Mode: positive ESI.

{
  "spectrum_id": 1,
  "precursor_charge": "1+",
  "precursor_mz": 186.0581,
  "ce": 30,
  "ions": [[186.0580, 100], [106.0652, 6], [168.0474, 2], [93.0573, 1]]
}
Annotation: Best ion formula, uncertain: C8H12NO2S+. This spectrum alone may not be enough to confirm it. Estimated probability 0.80. RT 6.3 min.
Assigned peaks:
  186.0580 C8H12NO2S+ precursor
  168.0474 C8H10NOS+
  106.0652 C7H8N+
  93.0573 C6H7N+•

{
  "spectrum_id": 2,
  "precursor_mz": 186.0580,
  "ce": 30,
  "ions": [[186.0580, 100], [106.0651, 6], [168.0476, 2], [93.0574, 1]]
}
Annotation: Best ion formula, uncertain: C8H12NO2S+. This spectrum alone may not be enough to confirm it. Estimated probability 0.73. RT 6.2 min.
Assigned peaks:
  186.0580 C8H12NO2S+ precursor
  168.0476 C8H10NOS+
  106.0651 C7H8N+
  93.0574 C6H7N+•

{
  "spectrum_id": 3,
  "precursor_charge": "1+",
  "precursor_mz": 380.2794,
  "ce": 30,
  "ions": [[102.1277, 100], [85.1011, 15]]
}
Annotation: Best ion formula, uncertain: C22H38NO4+. Estimated probability 0.82. RT 6.3 min.
Assigned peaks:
  102.1277 C6H16N+
  85.1011 C6H13+

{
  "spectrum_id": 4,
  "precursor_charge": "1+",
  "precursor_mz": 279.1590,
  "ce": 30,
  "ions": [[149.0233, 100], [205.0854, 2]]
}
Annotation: [M+H]+ of C16H22O4; a weak lead is Dibutyl phthalate, CCCCOC(=O)c1ccccc1C(=O)OCCCC or something close to it. Likely class: Benzene and substituted derivatives. Estimated probability 0.59. RT 6.2 min.
Assigned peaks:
  149.0233 C8H5O3+
Possible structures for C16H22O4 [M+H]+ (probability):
  Dibutyl phthalate, CCCCOC(=O)c1ccccc1C(=O)OCCCC 0.44
  Diisobutyl phthalate, CC(C)COC(=O)c1ccccc1C(=O)OCC(C)C 0.07
  Octyl hydrogen phthalate, CCCCCCCCOC(=O)c1ccccc1C(=O)O 0.05
  something else 0.44

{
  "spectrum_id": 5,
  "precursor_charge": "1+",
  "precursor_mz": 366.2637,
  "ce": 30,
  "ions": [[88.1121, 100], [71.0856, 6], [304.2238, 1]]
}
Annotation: Best ion formula, uncertain: C21H36NO4+. Estimated probability 0.66. RT 6.2 min.
Assigned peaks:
  88.1121 C5H14N+
  71.0856 C5H11+

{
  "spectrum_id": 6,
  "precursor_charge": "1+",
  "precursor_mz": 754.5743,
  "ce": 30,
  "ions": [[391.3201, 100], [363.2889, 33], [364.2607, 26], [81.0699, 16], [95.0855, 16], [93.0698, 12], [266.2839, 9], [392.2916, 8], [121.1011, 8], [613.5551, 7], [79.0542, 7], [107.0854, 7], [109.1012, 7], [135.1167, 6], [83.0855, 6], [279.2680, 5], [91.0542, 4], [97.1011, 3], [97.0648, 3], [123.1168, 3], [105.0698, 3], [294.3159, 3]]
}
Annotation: Tentatively the lipid PE O-38:4 (C43H80NO7P, [M+H]+). Estimated probability 0.53. RT 6.2 min.
Assigned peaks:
  613.5551 C41H73O3+
  392.2916 C20H43NO4P+
  391.3201 C25H43O3+
  364.2607 C18H39NO4P+
  363.2889 C23H39O3+
  279.2680 C19H35O+
  266.2839 C18H36N+
  135.1167 C10H15+
  121.1011 C9H13+
  109.1012 C8H13+
  107.0854 C8H11+
  95.0855 C7H11+
  93.0698 C7H9+
  83.0855 C6H11+
  81.0699 C6H9+
  79.0542 C6H7+

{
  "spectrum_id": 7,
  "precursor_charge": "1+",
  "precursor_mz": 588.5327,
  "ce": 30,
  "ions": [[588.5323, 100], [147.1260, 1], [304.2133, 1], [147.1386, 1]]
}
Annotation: Tentatively the lipid Cer 36:1;O2 (C36H71NO3, [M+Na]+). Another ion of the same compound would help confirm this. Estimated probability 0.67. RT 6.2 min.
Assigned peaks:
  588.5323 C36H71NNaO3+ precursor
  147.1386 C8H19O2+

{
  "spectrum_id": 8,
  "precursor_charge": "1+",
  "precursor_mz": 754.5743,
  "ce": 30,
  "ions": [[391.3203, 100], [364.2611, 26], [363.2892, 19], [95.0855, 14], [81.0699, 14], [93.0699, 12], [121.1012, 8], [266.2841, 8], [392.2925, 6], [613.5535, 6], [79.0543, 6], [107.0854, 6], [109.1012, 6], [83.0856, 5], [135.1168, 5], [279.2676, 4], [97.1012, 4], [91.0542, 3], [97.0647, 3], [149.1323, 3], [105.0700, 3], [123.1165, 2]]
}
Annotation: Tentatively the lipid PE O-38:4 (C43H80NO7P, [M+H]+). Estimated probability 0.53. RT 6.3 min.
Assigned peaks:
  613.5535 C41H73O3+
  392.2925 C20H43NO4P+
  391.3203 C25H43O3+
  364.2611 C18H39NO4P+
  363.2892 C23H39O3+
  279.2676 C19H35O+
  266.2841 C18H36N+
  135.1168 C10H15+
  121.1012 C9H13+
  109.1012 C8H13+
  107.0854 C8H11+
  95.0855 C7H11+
  93.0699 C7H9+
  83.0856 C6H11+
  81.0699 C6H9+
  79.0543 C6H7+

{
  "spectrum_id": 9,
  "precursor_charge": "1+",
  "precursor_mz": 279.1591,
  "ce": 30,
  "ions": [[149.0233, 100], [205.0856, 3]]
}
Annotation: [M+H]+ of C16H22O4; a weak lead is Dibutyl phthalate, CCCCOC(=O)c1ccccc1C(=O)OCCCC or something close to it. Likely class: Benzene and substituted derivatives. Estimated probability 0.62. RT 6.1 min.
Assigned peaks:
  149.0233 C8H5O3+
Possible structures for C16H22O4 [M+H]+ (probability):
  Dibutyl phthalate, CCCCOC(=O)c1ccccc1C(=O)OCCCC 0.44
  Diisobutyl phthalate, CC(C)COC(=O)c1ccccc1C(=O)OCC(C)C 0.06
  Octyl hydrogen phthalate, CCCCCCCCOC(=O)c1ccccc1C(=O)O 0.05
  something else 0.45

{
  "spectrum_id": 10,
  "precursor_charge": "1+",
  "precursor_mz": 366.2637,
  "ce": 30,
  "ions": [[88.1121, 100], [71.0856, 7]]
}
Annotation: Best ion formula, uncertain: C21H36NO4+. Estimated probability 0.74. RT 6.3 min.
Assigned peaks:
  88.1121 C5H14N+
  71.0856 C5H11+

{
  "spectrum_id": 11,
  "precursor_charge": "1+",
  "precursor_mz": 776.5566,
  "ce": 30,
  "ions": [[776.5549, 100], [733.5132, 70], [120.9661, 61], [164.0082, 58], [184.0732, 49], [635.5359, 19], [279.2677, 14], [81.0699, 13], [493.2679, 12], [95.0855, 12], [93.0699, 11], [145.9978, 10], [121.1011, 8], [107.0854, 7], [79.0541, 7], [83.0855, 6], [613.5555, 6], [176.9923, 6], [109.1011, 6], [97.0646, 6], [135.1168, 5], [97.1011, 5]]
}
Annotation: Best ion formula, uncertain: C43H80NNaO7P+. Estimated probability 0.54. RT 6.2 min.
Assigned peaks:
  776.5549 C43H80NNaO7P+ precursor
  733.5132 C41H75NaO7P+
  635.5359 C41H72NaO3+
  613.5555 C41H73O3+
  493.2679 C25H43NaO6P+
  279.2677 C19H35O+
  176.9923 C3H7NaO5P+
  164.0082 C2H8NNaO4P+
  145.9978 C2H6NNaO3P+
  135.1168 C10H15+
  121.1011 C9H13+
  109.1011 C8H13+
  107.0854 C8H11+
  97.1011 C7H13+
  97.0646 C6H9O+
  95.0855 C7H11+
  93.0699 C7H9+
  83.0855 C6H11+
  81.0699 C6H9+
  79.0541 C6H7+

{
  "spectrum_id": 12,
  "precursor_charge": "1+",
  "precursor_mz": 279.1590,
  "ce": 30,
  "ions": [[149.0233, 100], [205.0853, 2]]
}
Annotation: [M+H]+ of C16H22O4; a weak lead is Dibutyl phthalate, CCCCOC(=O)c1ccccc1C(=O)OCCCC or something close to it. Estimated probability 0.62. RT 6.2 min.
Assigned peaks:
  149.0233 C8H5O3+
Possible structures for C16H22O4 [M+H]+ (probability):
  Dibutyl phthalate, CCCCOC(=O)c1ccccc1C(=O)OCCCC 0.44
  Diisobutyl phthalate, CC(C)COC(=O)c1ccccc1C(=O)OCC(C)C 0.06
  Octyl hydrogen phthalate, CCCCCCCCOC(=O)c1ccccc1C(=O)O 0.05
  something else 0.45

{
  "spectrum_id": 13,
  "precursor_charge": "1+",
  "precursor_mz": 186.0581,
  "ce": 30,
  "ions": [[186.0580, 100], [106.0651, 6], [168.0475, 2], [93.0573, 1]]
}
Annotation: Best ion formula, uncertain: C8H12NO2S+. This spectrum alone may not be enough to confirm it. Estimated probability 0.81. RT 6.2 min.
Assigned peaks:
  186.0580 C8H12NO2S+ precursor
  168.0475 C8H10NOS+
  106.0651 C7H8N+
  93.0573 C6H7N+•

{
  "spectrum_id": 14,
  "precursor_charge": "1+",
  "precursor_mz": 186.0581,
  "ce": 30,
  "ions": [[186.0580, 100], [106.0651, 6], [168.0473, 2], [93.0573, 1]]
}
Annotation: Best ion formula, uncertain: C8H12NO2S+. This spectrum alone may not be enough to confirm it. Estimated probability 0.81. RT 6.3 min.
Assigned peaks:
  186.0580 C8H12NO2S+ precursor
  168.0473 C8H10NOS+
  106.0651 C7H8N+
  93.0573 C6H7N+•

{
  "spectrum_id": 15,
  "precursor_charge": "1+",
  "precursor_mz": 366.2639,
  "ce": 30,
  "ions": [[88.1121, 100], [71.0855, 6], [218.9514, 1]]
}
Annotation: Best ion formula, uncertain: C21H36NO4+. Estimated probability 0.90. RT 6.2 min.
Assigned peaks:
  88.1121 C5H14N+
  71.0855 C5H11+

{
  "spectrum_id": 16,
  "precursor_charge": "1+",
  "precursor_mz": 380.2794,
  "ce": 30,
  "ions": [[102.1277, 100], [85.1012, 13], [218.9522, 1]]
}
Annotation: Best ion formula, uncertain: C22H38NO4+. Estimated probability 0.69. RT 6.3 min.
Assigned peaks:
  102.1277 C6H16N+
  85.1012 C6H13+

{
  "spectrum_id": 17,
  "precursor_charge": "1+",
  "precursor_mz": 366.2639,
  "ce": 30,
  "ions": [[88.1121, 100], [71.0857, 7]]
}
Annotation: Best ion formula, uncertain: C21H36NO4+. Estimated probability 0.74. RT 6.3 min.
Assigned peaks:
  88.1121 C5H14N+
  71.0857 C5H11+

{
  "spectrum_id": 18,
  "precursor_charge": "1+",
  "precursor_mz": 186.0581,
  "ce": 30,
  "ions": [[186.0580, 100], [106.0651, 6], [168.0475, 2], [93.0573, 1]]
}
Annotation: Best ion formula, uncertain: C8H12NO2S+. This spectrum alone may not be enough to confirm it. Estimated probability 0.81. RT 6.3 min.
Assigned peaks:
  186.0580 C8H12NO2S+ precursor
  168.0475 C8H10NOS+
  106.0651 C7H8N+
  93.0573 C6H7N+•

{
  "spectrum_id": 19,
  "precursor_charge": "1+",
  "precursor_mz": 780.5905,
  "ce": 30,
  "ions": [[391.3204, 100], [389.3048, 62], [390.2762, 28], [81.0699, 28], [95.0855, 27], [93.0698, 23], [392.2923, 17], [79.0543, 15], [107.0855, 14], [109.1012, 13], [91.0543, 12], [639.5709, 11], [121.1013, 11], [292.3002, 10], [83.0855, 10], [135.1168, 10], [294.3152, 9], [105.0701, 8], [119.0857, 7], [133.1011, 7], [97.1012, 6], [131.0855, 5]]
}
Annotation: Ion C45H83NO7P+, likely [M+H]+ of C45H82NO7P; structure open. Likely class: Glycerophospholipids. A better scan would help confirm this. Estimated probability 0.92. RT 6.3 min.
Assigned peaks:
  639.5709 C43H75O3+
  392.2923 C20H43NO4P+
  391.3204 C25H43O3+
  390.2762 C20H41NO4P+
  389.3048 C25H41O3+
  294.3152 C20H40N+
  292.3002 C20H38N+
  135.1168 C10H15+
  133.1011 C10H13+
  131.0855 C10H11+
  121.1013 C9H13+
  119.0857 C9H11+
  109.1012 C8H13+
  107.0855 C8H11+
  105.0701 C8H9+
  97.1012 C7H13+
  95.0855 C7H11+
  93.0698 C7H9+
  91.0543 C7H7+
  83.0855 C6H11+
  81.0699 C6H9+
  79.0543 C6H7+

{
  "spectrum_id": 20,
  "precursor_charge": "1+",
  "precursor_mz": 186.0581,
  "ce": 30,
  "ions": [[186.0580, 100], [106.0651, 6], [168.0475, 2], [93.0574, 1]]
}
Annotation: Best ion formula, uncertain: C8H12NO2S+. This spectrum alone may not be enough to confirm it. Estimated probability 0.80. RT 6.1 min.
Assigned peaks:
  186.0580 C8H12NO2S+ precursor
  168.0475 C8H10NOS+
  106.0651 C7H8N+
  93.0574 C6H7N+•

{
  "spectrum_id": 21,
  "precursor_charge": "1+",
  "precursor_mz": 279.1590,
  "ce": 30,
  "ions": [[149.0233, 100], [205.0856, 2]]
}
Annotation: [M+H]+ of C16H22O4; a weak lead is Dibutyl phthalate, CCCCOC(=O)c1ccccc1C(=O)OCCCC or something close to it. Likely class: Benzene and substituted derivatives. Estimated probability 0.62. RT 6.3 min.
Assigned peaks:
  149.0233 C8H5O3+
Possible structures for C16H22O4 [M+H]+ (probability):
  Dibutyl phthalate, CCCCOC(=O)c1ccccc1C(=O)OCCCC 0.44
  Diisobutyl phthalate, CC(C)COC(=O)c1ccccc1C(=O)OCC(C)C 0.06
  Octyl hydrogen phthalate, CCCCCCCCOC(=O)c1ccccc1C(=O)O 0.05
  something else 0.45

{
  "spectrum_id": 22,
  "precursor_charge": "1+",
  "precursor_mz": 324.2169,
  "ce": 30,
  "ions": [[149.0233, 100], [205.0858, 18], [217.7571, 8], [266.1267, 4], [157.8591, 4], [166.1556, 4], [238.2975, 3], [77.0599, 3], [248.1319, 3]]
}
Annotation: Ion C18H30NO4+, likely [M+NH4]+ of C18H26O4; structure open. Estimated probability 0.70. RT 6.3 min.
Assigned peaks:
  149.0233 C8H5O3+

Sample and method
Sample origin: Homo sapiens
MS platform: Thermo Q Exactive HF hybrid Orbitrap
Genotype: HADHA mutant
Method: reversed phase C18, positive mode
Material: iPSC-derived cardiomyocytes
Time: 6 days
Mass range: lowmz
Treatment: fatty acid supplementation
Dataset: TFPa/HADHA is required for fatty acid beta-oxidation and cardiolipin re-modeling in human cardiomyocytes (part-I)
